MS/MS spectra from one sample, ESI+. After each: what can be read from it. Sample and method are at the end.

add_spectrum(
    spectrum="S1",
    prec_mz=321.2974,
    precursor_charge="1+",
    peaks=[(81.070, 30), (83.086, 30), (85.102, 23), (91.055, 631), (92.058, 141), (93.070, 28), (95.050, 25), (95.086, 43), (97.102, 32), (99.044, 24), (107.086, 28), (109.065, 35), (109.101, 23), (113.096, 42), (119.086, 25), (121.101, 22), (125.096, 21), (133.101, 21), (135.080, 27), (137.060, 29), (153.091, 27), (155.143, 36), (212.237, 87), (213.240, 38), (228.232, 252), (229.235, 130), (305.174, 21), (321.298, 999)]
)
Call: Small ions: 113.096 C7H13O+, 109.065 C7H9O+, 97.102 C7H13+, 95.086 C7H11+, 91.055 C7H7+. RT 4.1 min.

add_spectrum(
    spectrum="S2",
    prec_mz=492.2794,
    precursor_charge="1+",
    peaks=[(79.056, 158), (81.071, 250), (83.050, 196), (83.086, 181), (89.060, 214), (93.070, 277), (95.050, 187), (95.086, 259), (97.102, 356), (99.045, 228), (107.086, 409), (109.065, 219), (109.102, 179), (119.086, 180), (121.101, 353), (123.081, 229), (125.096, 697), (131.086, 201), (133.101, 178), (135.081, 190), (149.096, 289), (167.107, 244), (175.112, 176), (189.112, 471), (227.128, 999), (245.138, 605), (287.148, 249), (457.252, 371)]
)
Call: Candidate ion formulas, none certain: C23H42NO10+ (score 0.81, explains 95%). Top candidate: [M+NH4]+ of C23H38O10. Assuming C23H42NO10+: peaks explained: 287.148 C14H23O6+, 245.138 C12H21O5+, 227.128 C12H19O4+, 189.112 C9H17O4+, 175.112 C12H15O+, 167.107 C10H15O2+, 149.096 C10H13O+, 135.081 C9H11O+, 131.086 C10H11+, 125.096 C8H13O+, 123.081 C8H11O+, 121.101 C9H13+, 119.086 C9H11+, 109.102 C8H13+, 109.065 C7H9O+, 107.086 C8H11+, 99.045 C5H7O2+, 97.102 C7H13+, 95.086 C7H11+, 95.050 C6H7O+, 93.070 C7H9+, 89.060 C4H9O2+, 83.086 C6H11+, 83.050 C5H7O+, 81.071 C6H9+. RT 4.1 min.

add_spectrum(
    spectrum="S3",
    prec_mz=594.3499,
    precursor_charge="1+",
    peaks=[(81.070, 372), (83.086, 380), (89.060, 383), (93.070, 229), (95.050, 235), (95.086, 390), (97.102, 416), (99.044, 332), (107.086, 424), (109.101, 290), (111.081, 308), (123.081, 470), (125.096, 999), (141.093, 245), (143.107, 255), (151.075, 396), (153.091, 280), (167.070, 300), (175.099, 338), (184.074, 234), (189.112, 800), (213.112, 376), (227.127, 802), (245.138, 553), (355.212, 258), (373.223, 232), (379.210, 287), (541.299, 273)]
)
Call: Small ions: 125.096 C8H13O+, 123.081 C8H11O+, 111.081 C7H11O+, 109.101 C8H13+, 107.086 C8H11+, 99.044 C5H7O2+, 97.102 C7H13+, 95.086 C7H11+, 95.050 C6H7O+, 93.070 C7H9+, 89.060 C4H9O2+, 83.086 C6H11+, 81.070 C6H9+. Candidate ion formulas, none certain: C28H52NO12+ (score 0.33, explains 96%). RT 4.1 min.

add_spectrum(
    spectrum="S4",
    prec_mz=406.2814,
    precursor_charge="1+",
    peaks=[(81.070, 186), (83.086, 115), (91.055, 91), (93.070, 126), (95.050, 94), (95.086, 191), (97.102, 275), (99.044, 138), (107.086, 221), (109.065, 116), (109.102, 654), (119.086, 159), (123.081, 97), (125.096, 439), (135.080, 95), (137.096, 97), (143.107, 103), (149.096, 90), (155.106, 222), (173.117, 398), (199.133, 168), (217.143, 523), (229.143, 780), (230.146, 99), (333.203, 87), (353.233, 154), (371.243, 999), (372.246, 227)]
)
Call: Small ions: 149.096 C10H13O+, 135.080 C9H11O+, 125.096 C8H13O+, 123.081 C8H11O+, 119.086 C9H11+, 109.102 C8H13+, 109.065 C7H9O+, 107.086 C8H11+, 99.044 C5H7O2+, 97.102 C7H13+, 95.086 C7H11+, 95.050 C6H7O+, 93.070 C7H9+, 91.055 C7H7+, 83.086 C6H11+, 81.070 C6H9+. Candidate ion formulas, none certain: C20H40NO7+ (score 0.35, explains 95%). RT 4.2 min.

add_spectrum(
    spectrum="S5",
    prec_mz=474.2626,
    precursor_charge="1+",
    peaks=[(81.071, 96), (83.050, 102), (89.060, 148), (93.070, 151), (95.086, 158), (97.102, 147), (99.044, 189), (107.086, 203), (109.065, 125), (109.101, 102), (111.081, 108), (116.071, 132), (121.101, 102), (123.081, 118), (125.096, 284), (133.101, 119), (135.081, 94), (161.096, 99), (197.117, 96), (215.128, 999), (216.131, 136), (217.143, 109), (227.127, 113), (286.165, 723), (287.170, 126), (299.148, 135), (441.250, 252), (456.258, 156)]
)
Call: Small ions: 135.081 C9H11O+, 125.096 C8H13O+, 123.081 C8H11O+, 121.101 C9H13+, 116.071 C5H10NO2+, 111.081 C7H11O+, 109.101 C8H13+, 109.065 C7H9O+, 107.086 C8H11+, 99.044 C5H7O2+, 97.102 C7H13+, 95.086 C7H11+, 93.070 C7H9+, 89.060 C4H9O2+, 83.050 C5H7O+, 81.071 C6H9+. RT 4.1 min.

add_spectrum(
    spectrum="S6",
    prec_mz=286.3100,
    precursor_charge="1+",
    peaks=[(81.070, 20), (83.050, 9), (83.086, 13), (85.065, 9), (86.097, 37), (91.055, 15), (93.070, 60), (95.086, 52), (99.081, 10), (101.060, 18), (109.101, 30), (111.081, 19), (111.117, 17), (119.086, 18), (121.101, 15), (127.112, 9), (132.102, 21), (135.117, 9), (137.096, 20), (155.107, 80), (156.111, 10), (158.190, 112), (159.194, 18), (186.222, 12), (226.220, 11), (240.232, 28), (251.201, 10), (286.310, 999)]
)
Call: Composition C18H40NO+; not identified further. This scan alone may not settle the call. RT 4.1 min.

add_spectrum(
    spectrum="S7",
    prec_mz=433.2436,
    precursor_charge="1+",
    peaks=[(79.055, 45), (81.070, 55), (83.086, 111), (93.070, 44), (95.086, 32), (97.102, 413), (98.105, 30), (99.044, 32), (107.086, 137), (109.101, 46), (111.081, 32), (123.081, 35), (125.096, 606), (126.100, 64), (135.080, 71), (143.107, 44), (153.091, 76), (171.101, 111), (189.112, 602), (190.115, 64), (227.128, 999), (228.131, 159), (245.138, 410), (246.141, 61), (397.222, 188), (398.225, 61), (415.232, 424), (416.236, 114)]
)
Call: Reads as magnesium adduct ion (MgC18H39N3O5S+). (p = 0.54). RT 4.1 min.

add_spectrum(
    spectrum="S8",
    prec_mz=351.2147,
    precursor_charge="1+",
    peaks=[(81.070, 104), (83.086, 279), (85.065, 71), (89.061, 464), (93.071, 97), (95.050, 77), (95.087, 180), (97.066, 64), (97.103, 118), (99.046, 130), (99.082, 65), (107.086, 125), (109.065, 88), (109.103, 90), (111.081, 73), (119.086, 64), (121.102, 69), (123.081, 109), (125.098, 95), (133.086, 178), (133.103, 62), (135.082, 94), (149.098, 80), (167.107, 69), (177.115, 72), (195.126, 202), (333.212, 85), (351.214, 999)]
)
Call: Small ions: 123.081 C8H11O+, 121.102 C9H13+, 119.086 C9H11+, 111.081 C7H11O+, 109.065 C7H9O+, 107.086 C8H11+, 95.050 C6H7O+, 85.065 C5H9O+, 83.086 C6H11+, 81.070 C6H9+. RT 4.1 min.

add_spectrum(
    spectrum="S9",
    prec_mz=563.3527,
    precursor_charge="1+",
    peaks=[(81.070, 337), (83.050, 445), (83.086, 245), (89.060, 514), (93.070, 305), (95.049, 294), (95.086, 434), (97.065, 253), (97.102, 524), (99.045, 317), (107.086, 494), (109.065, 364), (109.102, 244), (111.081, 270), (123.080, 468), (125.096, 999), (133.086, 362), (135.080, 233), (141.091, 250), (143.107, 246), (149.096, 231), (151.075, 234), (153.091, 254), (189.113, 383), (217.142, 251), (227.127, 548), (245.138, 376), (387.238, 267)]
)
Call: Small ions: 143.107 C8H15O2+, 135.080 C9H11O+, 125.096 C8H13O+, 123.080 C8H11O+, 111.081 C7H11O+, 109.102 C8H13+, 109.065 C7H9O+, 107.086 C8H11+, 99.045 C5H7O2+, 97.102 C7H13+, 97.065 C6H9O+, 95.086 C7H11+, 95.049 C6H7O+, 93.070 C7H9+, 89.060 C4H9O2+, 83.086 C6H11+, 83.050 C5H7O+, 81.070 C6H9+. Candidate ion formulas, none certain: C27H51N2O10+ (score 0.17, explains 95%). RT 4.2 min.

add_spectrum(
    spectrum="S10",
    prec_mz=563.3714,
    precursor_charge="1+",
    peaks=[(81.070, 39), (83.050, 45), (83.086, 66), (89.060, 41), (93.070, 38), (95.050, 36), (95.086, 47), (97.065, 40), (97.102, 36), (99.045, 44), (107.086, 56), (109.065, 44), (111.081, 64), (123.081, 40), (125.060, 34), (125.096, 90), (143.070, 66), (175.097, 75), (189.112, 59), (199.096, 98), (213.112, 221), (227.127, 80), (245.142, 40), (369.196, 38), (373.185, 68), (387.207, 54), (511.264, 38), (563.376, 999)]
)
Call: Small ions: 143.070 C7H11O3+, 125.096 C8H13O+, 125.060 C7H9O2+, 123.081 C8H11O+, 111.081 C7H11O+, 109.065 C7H9O+, 107.086 C8H11+, 99.045 C5H7O2+, 97.102 C7H13+, 97.065 C6H9O+, 95.086 C7H11+, 95.050 C6H7O+, 93.070 C7H9+, 89.060 C4H9O2+, 83.086 C6H11+, 83.050 C5H7O+, 81.070 C6H9+. RT 4.2 min.

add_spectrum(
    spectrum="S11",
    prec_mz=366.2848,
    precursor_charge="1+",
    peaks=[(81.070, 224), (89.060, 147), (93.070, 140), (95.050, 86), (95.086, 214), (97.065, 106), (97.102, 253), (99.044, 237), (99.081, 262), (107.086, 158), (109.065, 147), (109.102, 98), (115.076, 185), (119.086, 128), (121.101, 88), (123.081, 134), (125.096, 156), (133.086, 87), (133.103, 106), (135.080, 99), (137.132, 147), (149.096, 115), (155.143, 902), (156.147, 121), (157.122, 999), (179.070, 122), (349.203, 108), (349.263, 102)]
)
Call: Candidate ion formulas, none certain: C18H40NO6+ (score 0.78, explains 93%). Top candidate: [M+NH4]+ of C18H36O6. Assuming C18H40NO6+: fragment formulas: 157.122 C9H17O2+, 155.143 C10H19O+, 149.096 C10H13O+, 137.132 C10H17+, 135.080 C9H11O+, 125.096 C8H13O+, 123.081 C8H11O+, 121.101 C9H13+, 119.086 C9H11+, 115.076 C6H11O2+, 109.102 C8H13+, 109.065 C7H9O+, 107.086 C8H11+, 99.081 C6H11O+, 99.044 C5H7O2+, 97.102 C7H13+, 97.065 C6H9O+, 95.086 C7H11+, 95.050 C6H7O+, 93.070 C7H9+, 89.060 C4H9O2+, 81.070 C6H9+. RT 4.2 min.

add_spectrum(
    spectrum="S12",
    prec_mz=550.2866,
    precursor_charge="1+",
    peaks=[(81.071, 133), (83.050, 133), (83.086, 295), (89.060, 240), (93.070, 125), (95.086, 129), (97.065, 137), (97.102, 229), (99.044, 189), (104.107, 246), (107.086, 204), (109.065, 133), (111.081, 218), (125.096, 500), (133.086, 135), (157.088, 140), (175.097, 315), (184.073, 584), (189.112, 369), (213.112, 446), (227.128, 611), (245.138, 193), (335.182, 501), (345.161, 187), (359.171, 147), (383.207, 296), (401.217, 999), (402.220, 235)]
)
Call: Small ions: 125.096 C8H13O+, 111.081 C7H11O+, 109.065 C7H9O+, 107.086 C8H11+, 104.107 C5H14NO+, 99.044 C5H7O2+, 97.102 C7H13+, 97.065 C6H9O+, 95.086 C7H11+, 93.070 C7H9+, 89.060 C4H9O2+, 83.086 C6H11+, 83.050 C5H7O+, 81.071 C6H9+. RT 4.2 min.

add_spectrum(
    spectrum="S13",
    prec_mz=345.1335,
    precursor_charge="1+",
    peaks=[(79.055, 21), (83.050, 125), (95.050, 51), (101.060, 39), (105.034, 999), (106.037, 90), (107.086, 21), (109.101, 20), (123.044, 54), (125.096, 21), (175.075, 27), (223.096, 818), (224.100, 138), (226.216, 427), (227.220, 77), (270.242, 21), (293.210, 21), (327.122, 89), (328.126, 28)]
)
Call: [M+H]+ of C19H20O6; a weak lead is O=C(OCC(CO)(CO)COC(=O)c1ccccc1)c1ccccc1 or something close to it. Class: Benzene and substituted derivatives. (p = 0.50). RT 4.2 min.
Candidates for C19H20O6 [M+H]+, with the chance of each: 0.29 O=C(OCC(CO)(CO)COC(=O)c1ccccc1)c1ccccc1 | 0.71 none of these
Peak assignments: 83.050 = C5H7O+ | 95.050 = C6H7O+ | 105.034 = C7H5O+ | 123.044 = C7H7O2+ | 223.096 = C12H15O4+ | 327.122 = C19H19O5+

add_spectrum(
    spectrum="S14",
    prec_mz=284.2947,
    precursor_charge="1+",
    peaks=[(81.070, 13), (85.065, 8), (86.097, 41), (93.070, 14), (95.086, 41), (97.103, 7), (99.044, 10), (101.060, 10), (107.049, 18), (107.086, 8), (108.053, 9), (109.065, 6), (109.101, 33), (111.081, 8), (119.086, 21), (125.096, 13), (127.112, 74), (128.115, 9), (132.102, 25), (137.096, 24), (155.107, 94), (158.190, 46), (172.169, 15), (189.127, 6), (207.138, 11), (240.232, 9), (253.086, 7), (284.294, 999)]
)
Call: Ion formula probably C18H38NO+. (p = 0.72). RT 4.1 min.
Peak assignments: 81.070 = C6H9+ | 85.065 = C5H9O+ | 86.097 = C5H12N+ | 93.070 = C7H9+ | 95.086 = C7H11+ | 107.086 = C8H11+ | 109.101 = C8H13+ | 111.081 = C7H11O+ | 125.096 = C8H13O+ | 127.112 = C8H15O+ | 158.190 = C10H24N+ | 172.169 = C10H22NO+ | 240.232 = C15H30NO+ | 284.294 = precursor

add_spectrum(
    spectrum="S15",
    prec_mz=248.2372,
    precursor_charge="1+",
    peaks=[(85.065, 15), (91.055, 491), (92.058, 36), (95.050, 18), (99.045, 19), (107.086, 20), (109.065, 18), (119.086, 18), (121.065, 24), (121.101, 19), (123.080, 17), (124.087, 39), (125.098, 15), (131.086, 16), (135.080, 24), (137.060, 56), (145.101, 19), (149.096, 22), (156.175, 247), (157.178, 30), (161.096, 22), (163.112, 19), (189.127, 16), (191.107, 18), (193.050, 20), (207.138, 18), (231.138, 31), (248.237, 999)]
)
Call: Likely formula C17H30N ([M]+, ion C17H30N+). Class: Benzene and substituted derivatives. (p = 0.72). RT 4.1 min.
Candidates for C17H30N [M]+, with the chance of each: 0.20 Benzyl-dimethyl-octylammonium, CCCCCCCC[N+](C)(C)Cc1ccccc1 | 0.80 none of these
Peak assignments: 91.055 = C7H7+ | 107.086 = C8H11+ | 156.175 = C10H22N+ | 248.237 = precursor

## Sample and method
Source given for the study: environmental samples
Instrument: Q-Exactive
Preparation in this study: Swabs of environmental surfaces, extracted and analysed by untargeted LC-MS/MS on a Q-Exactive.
Run details: material: environmental swab; setting: human habitat
Data set: MS Human Habitat Group 2
